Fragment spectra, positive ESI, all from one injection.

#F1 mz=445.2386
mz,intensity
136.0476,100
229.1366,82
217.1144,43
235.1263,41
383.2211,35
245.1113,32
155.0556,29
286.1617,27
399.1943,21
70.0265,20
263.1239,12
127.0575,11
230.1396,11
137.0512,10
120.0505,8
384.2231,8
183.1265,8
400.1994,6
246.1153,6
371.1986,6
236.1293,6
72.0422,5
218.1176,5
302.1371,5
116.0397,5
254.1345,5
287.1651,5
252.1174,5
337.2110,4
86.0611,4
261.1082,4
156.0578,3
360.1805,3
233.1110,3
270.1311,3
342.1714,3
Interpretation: Probably not a sample metabolite as such: magnesium adduct ion, MgC17H38N2O8Na+. (p = 0.53). Observed at 205 s.

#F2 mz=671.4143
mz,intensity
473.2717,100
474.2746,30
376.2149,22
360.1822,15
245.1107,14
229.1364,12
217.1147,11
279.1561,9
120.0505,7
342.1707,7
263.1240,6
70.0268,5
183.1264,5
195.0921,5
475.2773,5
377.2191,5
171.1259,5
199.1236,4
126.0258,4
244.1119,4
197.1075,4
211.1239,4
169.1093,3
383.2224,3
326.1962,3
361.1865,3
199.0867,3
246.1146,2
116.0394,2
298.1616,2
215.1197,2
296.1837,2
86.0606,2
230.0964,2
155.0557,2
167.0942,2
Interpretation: Ion formula probably C35H55N6O7+. This spectrum alone may not be enough to confirm it. (p = 0.65). Observed at 208 s.

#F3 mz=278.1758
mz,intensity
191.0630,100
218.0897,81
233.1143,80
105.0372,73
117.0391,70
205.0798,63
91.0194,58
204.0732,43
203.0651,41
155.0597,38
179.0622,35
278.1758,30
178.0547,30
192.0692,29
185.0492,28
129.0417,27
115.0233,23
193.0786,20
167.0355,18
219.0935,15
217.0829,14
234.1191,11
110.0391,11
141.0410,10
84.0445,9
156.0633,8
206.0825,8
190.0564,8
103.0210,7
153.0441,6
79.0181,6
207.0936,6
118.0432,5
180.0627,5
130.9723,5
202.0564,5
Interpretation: By mass alone: 84.0445 C4H6NO+, 79.0181 C5H3O+. No confident formula. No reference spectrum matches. Observed at 232 s.

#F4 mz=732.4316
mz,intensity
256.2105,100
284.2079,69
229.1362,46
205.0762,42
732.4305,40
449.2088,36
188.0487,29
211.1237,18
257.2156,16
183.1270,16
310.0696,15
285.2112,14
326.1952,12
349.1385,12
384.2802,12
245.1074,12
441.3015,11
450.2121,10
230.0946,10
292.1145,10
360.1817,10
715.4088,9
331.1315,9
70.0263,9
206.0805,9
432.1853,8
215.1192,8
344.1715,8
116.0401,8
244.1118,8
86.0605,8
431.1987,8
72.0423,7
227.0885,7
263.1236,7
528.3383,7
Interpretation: By mass alone: 86.0605 C4H8NO+. No confident formula. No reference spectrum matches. Observed at 238 s.

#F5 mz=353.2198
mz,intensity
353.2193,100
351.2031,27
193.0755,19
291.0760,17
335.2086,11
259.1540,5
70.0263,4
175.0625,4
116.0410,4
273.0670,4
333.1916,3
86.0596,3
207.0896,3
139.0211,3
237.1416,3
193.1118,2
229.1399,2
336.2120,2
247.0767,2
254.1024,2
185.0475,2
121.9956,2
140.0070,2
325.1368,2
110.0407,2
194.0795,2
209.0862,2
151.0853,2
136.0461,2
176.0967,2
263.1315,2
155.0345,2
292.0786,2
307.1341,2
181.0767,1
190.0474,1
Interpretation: Losses from the precursor: H2O to 335.2086. By mass alone: 86.0596 C4H8NO+. No confident formula. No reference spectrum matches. Observed at 244 s.

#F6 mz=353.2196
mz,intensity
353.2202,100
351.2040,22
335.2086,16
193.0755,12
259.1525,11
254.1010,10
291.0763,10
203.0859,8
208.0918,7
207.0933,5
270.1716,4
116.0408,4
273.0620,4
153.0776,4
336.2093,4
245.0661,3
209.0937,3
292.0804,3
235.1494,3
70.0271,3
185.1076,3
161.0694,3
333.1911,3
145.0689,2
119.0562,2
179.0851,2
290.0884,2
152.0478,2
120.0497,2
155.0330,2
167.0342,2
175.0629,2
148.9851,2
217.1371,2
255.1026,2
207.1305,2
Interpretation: Losses from the precursor: H2O to 335.2086. No confident formula. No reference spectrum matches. Observed at 245 s.

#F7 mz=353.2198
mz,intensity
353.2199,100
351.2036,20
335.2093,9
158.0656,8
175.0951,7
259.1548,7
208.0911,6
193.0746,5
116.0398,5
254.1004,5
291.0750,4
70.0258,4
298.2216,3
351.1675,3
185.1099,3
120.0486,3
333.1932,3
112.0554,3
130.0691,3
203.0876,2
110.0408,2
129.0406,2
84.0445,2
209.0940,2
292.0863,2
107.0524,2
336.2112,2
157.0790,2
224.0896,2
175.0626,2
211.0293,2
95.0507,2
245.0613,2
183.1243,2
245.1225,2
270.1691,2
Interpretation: Losses from the precursor: H2O to 335.2093. By mass alone: 84.0445 C4H6NO+. No confident formula. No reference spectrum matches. Observed at 246 s.

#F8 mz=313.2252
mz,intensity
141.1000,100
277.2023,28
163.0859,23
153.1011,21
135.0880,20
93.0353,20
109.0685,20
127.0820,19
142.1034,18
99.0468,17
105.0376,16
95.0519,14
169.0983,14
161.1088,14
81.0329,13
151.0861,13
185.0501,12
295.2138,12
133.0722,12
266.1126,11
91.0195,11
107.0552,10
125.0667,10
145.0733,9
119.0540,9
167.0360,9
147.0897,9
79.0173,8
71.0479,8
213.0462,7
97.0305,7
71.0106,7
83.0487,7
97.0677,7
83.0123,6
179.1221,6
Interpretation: Losses from the precursor: H2O to 295.2138, 2 H2O to 277.2023. By mass alone: 151.0861 C8H11N2O+, 83.0487 C5H7O+, 83.0123 C4H3O2+, 79.0173 C5H3O+. No confident formula. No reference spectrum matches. Observed at 247 s.

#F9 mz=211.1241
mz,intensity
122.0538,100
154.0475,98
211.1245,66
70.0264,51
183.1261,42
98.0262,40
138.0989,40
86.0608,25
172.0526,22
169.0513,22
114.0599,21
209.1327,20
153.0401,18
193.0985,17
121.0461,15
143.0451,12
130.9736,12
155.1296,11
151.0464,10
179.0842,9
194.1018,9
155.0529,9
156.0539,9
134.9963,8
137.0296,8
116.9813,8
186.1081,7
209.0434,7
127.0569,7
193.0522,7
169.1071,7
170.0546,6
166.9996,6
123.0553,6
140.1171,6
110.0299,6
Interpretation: No confident formula. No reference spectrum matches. Observed at 257 s.

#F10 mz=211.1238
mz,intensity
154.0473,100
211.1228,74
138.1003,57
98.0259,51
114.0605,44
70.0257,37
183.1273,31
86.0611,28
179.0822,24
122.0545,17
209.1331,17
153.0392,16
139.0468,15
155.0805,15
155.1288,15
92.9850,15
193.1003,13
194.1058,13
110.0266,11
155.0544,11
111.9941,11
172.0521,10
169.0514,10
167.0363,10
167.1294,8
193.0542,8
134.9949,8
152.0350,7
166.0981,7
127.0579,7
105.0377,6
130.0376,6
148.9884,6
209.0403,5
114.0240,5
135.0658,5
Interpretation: Losses from the precursor: CO to 183.1273. No confident formula. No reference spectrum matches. Observed at 260 s.

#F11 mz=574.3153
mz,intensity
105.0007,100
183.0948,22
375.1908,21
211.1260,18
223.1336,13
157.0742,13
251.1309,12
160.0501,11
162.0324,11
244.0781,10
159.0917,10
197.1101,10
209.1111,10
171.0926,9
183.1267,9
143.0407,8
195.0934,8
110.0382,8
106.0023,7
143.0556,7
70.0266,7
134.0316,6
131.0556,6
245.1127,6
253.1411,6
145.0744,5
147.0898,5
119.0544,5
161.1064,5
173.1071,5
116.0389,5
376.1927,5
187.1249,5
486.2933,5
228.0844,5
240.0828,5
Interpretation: By mass alone: 173.1071 C11H13N2+, 160.0501 C8H6N3O+, 159.0917 C10H11N2+. No confident formula. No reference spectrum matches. Observed at 274 s.

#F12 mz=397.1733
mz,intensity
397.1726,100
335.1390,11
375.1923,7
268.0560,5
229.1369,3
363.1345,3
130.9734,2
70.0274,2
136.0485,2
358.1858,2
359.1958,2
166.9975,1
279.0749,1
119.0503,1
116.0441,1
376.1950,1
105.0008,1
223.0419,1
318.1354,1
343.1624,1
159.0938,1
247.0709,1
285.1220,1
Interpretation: Ion formula probably C20H26N2NaO5+. This scan alone may not settle the call. Observed at 276 s.

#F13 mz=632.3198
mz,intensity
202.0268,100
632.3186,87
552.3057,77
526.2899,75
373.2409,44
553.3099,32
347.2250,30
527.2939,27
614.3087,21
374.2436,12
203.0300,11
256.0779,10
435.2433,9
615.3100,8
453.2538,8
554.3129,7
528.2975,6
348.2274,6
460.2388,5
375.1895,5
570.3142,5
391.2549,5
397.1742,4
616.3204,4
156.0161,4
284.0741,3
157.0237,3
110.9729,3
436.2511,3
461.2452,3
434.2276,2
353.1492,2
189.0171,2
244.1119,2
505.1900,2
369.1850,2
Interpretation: Losses from the precursor: H2O to 614.3087. No confident formula. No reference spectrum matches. Observed at 278 s.

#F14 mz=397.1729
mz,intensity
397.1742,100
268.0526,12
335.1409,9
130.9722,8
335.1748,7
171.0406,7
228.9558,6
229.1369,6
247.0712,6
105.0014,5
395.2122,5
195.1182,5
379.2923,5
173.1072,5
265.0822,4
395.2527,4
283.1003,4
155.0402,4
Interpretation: Ion formula probably C20H26N2NaO5+. This scan alone may not settle the call. Observed at 279 s.

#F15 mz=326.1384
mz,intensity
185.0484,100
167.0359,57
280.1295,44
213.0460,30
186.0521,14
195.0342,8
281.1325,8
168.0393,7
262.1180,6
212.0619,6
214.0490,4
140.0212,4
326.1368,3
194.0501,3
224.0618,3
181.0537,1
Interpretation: Ion C19H20NO4+, likely [M+H]+ of C19H19NO4; structure open. Observed at 279 s.

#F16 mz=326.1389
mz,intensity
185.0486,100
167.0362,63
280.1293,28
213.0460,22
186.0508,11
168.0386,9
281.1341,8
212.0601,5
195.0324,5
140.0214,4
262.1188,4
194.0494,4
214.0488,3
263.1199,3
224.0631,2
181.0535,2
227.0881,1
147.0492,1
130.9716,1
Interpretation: Ion C19H20NO4+, likely [M+H]+ of C19H19NO4; structure open. Observed at 280 s.

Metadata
Organism: Staphylococcus sp.
Instrument: impact HD
Preparation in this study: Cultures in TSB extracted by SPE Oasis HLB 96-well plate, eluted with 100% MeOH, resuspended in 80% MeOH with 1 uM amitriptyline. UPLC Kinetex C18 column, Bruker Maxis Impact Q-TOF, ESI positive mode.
Run details: setting: human skin isolate; extract: SPE HLB, 100% MeOH elution; material: culture extract of skin isolate; medium: TSB
Data set: Human Skin Microbiome Isolates
Keywords: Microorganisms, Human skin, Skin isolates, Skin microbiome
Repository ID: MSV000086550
